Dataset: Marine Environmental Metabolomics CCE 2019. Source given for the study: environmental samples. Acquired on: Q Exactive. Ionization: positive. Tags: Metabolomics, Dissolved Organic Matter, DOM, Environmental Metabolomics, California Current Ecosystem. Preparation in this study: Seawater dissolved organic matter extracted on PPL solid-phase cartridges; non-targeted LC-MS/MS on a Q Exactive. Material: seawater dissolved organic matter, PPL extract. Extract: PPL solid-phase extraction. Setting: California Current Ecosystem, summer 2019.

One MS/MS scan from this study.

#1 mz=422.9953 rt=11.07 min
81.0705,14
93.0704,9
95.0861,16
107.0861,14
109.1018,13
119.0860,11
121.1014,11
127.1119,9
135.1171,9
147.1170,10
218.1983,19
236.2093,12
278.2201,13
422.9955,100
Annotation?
Low-mass fragments fit 147.1170 C11H15+, 135.1171 C10H15+, 127.1119 C8H15O+, 121.1014 C9H13+, 119.0860 C9H11+, 109.1018 C8H13+, 107.0861 C8H11+, 95.0861 C7H11+, 93.0704 C7H9+, 81.0705 C6H9+.
